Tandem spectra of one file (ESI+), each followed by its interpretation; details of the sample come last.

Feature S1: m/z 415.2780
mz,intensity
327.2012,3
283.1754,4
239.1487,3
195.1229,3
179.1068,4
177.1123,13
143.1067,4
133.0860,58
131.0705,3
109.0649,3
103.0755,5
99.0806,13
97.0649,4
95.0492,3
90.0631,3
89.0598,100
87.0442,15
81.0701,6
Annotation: Small ions: 133.0860 C6H13O3+, 103.0755 C5H11O2+, 99.0806 C6H11O+, 89.0598 C4H9O2+, 87.0442 C4H7O2+, 81.0701 C6H9+. Eluted at 361 s.

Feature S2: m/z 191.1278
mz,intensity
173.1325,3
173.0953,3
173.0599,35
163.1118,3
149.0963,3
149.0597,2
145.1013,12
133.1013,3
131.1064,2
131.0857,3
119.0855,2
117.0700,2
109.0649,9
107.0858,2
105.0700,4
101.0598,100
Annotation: Likely formula C9H18O4 ([M+H]+, ion C9H19O4+). Eluted at 346 s.
Peak assignments: m/z 109.0649 C7H9O+ (C2H10O3 lost); m/z 101.0598 C5H9O2+ (C4H10O2 lost)
Candidates for C9H18O4 [M+H]+, with the chance of each: 0.11 1-(1-methoxypropan-2-yloxy)propan-2-yl acetate, COCC(C)OCC(C)OC(C)=O; 0.89 other

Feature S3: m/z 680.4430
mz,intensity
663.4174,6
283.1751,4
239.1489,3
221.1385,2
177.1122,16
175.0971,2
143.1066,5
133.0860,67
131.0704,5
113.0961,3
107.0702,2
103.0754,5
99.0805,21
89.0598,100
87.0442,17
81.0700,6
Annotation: Likely formula C30H62O15 ([M+NH4]+, ion C30H66NO15+). Likely class: Organooxygen compounds. Eluted at 344 s.
Peak assignments: m/z 663.4174 C30H63O15+ (NH3 lost); m/z 177.1122 C8H17O4+; m/z 143.1066 C8H15O2+; m/z 133.0860 C6H13O3+; m/z 131.0704 C6H11O3+; m/z 103.0754 C5H11O2+; m/z 99.0805 C6H11O+; m/z 89.0598 C4H9O2+; m/z 87.0442 C4H7O2+; m/z 81.0700 C6H9+
Candidates for C30H62O15 [M+NH4]+, with the chance of each: 0.43 CCOCCOCCOCCOCCOCCOCCOCCOCCOCCOCCOCCOCCOCCOCCO; 0.17 OCCOCCOCCOCCOCCOCCOCCCCOCCOCCOCCOCCOCCOCCOCCO; 0.40 other

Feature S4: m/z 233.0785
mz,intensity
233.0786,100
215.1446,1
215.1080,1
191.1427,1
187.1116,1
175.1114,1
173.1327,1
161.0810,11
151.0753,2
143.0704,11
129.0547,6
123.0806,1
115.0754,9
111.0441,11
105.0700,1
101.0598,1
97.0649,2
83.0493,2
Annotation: Best ion formula, uncertain: C11H14NaO4+. Eluted at 349 s.
Peak assignments: m/z 233.0786 precursor; m/z 161.0810 C7H13O4+ (C4HNa lost); m/z 151.0753 C9H11O2+ (C2H3NaO2 lost); m/z 143.0704 C7H11O3+ (C4H3NaO lost); m/z 129.0547 C6H9O3+; m/z 123.0806 C8H11O+; m/z 115.0754 C6H11O2+; m/z 111.0441 C6H7O2+; m/z 105.0700 C8H9+; m/z 101.0598 C5H9O2+; m/z 97.0649 C6H9O+; m/z 83.0493 C5H7O+

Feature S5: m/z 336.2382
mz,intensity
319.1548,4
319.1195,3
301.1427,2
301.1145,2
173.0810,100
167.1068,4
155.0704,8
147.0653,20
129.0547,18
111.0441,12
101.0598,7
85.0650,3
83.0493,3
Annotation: Likely formula C16H30O6 ([M+NH4]+, ion C16H34NO6+). Eluted at 336 s.
Peak assignments: m/z 173.0810 C8H13O4+; m/z 155.0704 C8H11O3+; m/z 147.0653 C6H11O4+; m/z 129.0547 C6H9O3+; m/z 111.0441 C6H7O2+; m/z 101.0598 C5H9O2+

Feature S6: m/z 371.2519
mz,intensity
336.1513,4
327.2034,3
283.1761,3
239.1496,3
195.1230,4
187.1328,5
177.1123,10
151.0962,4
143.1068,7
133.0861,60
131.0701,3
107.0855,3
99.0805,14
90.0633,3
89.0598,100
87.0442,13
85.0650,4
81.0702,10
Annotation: Small ions: 143.1068 C8H15O2+, 133.0861 C6H13O3+, 99.0805 C6H11O+, 89.0598 C4H9O2+, 87.0442 C4H7O2+, 81.0702 C6H9+. Eluted at 352 s.

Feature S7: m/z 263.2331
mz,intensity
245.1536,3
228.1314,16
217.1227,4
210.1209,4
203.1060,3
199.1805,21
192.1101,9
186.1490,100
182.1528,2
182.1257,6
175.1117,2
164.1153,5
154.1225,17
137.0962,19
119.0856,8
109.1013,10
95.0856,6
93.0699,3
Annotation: Ranked ion formulas (unconfirmed): C13H31N2O3+, score 0.18. Eluted at 357 s.

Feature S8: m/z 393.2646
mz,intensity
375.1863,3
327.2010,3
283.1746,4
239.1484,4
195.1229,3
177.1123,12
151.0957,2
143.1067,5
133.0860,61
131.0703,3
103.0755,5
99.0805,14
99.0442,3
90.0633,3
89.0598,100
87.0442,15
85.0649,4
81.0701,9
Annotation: Small ions: 133.0860 C6H13O3+, 99.0805 C6H11O+, 89.0598 C4H9O2+, 87.0442 C4H7O2+, 81.0701 C6H9+. Ranked ion formulas (unconfirmed): C23H37O5+, score 0.33. Eluted at 356 s.

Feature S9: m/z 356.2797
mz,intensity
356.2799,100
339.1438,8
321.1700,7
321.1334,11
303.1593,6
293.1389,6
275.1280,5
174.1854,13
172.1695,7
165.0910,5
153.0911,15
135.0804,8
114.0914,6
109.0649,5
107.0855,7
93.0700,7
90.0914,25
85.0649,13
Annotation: Best ion formula, uncertain: C20H38NO4+. Eluted at 338 s.
Peak assignments: m/z 356.2799 precursor; m/z 174.1854 C10H24NO+; m/z 172.1695 C10H22NO+; m/z 165.0910 C10H13O2+; m/z 153.0911 C9H13O2+; m/z 135.0804 C9H11O+; m/z 114.0914 C6H12NO+; m/z 109.0649 C7H9O+; m/z 107.0855 C8H11+; m/z 93.0700 C7H9+; m/z 90.0914 C4H12NO+; m/z 85.0649 C5H9O+

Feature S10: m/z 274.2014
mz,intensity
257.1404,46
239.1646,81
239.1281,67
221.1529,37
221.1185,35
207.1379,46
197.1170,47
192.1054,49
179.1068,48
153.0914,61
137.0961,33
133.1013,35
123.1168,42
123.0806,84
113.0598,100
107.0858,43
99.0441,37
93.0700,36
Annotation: Likely formula C14H24O4 ([M+NH4]+, ion C14H28NO4+). Eluted at 369 s.
Peak assignments: m/z 239.1646 C14H23O3+ (H2O + NH3 lost); m/z 221.1529 C14H21O2+ (2 H2O + NH3 lost); m/z 207.1379 C13H19O2+ (CH9NO2 lost); m/z 197.1170 C11H17O3+ (C3H11NO lost); m/z 179.1068 C11H15O2+ (C3H13NO2 lost); m/z 137.0961 C9H13O+; m/z 133.1013 C10H13+; m/z 123.1168 C9H15+; m/z 123.0806 C8H11O+; m/z 113.0598 C6H9O2+; m/z 107.0858 C8H11+; m/z 99.0441 C5H7O2+; m/z 93.0700 C7H9+

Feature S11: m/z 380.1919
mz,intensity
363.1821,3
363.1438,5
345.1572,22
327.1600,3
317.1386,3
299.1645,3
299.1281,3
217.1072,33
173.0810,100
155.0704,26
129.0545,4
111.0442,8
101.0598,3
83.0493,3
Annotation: Likely O=C(O)CCCCC(=O)OCCOCCOC(=O)CCCCC(=O)O (C16H26O9, [M+NH4]+). Likely class: Carboxylic acids and derivatives. Eluted at 348 s.
Peak assignments: m/z 217.1072 C10H17O5+ (piece *CCOCCOC(=O)CCCCC(=O)O); m/z 173.0810 C8H13O4+ (piece *CCOC(=O)CCCCC(=O)O); m/z 155.0704 C8H11O3+; m/z 111.0442 C6H7O2+
Candidates for C16H26O9 [M+NH4]+, with the chance of each: 0.78 O=C(O)CCCCC(=O)OCCOCCOC(=O)CCCCC(=O)O; 0.22 other

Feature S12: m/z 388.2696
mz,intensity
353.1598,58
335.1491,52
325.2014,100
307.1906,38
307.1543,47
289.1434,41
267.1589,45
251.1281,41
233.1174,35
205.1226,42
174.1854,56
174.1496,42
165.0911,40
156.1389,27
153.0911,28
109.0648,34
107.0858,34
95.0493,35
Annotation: Composition C20H38NO6+; not identified further. A better scan would help confirm this. Eluted at 351 s.
Peak assignments: m/z 325.2014 C18H29O5+ (C2H9NO lost); m/z 307.1906 C18H27O4+ (C2H11NO2 lost); m/z 205.1226 C13H17O2+; m/z 174.1854 C10H24NO+; m/z 174.1496 C9H20NO2+; m/z 165.0911 C10H13O2+; m/z 156.1389 C9H18NO+; m/z 153.0911 C9H13O2+; m/z 109.0648 C7H9O+; m/z 107.0858 C8H11+; m/z 95.0493 C6H7O+

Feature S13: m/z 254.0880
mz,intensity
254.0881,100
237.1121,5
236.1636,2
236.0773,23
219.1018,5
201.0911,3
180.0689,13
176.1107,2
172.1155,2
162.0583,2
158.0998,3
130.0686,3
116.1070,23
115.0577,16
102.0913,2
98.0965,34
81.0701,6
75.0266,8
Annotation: Precursor loses H2O to 236.0773. Small ions: 102.0913 C5H12NO+. Ranked ion formulas (unconfirmed): C9H20NO3S2+, score 0.24. Eluted at 337 s.

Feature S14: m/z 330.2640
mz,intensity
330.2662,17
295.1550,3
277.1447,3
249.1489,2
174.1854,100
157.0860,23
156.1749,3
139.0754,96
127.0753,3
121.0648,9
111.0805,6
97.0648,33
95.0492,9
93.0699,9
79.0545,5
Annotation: Best ion formula, uncertain: C18H36NO4+. Eluted at 345 s.
Peak assignments: m/z 330.2662 precursor; m/z 174.1854 C10H24NO+; m/z 157.0860 C8H13O3+; m/z 139.0754 C8H11O2+; m/z 121.0648 C8H9O+; m/z 111.0805 C7H11O+; m/z 97.0648 C6H9O+; m/z 95.0492 C6H7O+; m/z 93.0699 C7H9+; m/z 79.0545 C6H7+

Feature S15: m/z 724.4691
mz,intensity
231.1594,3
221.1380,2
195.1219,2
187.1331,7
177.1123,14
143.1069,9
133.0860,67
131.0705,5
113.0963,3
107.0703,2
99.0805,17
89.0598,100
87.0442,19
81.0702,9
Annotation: Best ion formula, uncertain: C32H70NO16+. Eluted at 352 s.
Peak assignments: m/z 187.1331 C10H19O3+; m/z 177.1123 C8H17O4+; m/z 143.1069 C8H15O2+; m/z 133.0860 C6H13O3+; m/z 131.0705 C6H11O3+; m/z 99.0805 C6H11O+; m/z 89.0598 C4H9O2+; m/z 87.0442 C4H7O2+; m/z 81.0702 C6H9+
Candidates for C32H66O16 [M+NH4]+, with the chance of each: 0.11 OCCOCCOCCOCCOCCOCCOCCOCCCCOCCOCCOCCOCCOCCOCCOCCO (in silico); 0.04 CCOCCOCCOCCOCCOCCOCCOCCOCCOCCOCCOCCOCCOCCOCCOCCO; 0.85 other

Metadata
Source given for the study: environmental samples
MS platform: Q Exactive
Study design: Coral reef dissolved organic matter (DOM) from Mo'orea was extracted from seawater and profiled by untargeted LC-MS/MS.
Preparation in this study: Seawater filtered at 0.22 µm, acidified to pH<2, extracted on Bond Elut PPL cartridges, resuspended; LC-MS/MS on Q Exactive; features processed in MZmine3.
Method: Q Exactive LC-MS/MS, PPL extract
Setting: coral reef, Mo'orea
Material: seawater DOM (PPL extract)
Data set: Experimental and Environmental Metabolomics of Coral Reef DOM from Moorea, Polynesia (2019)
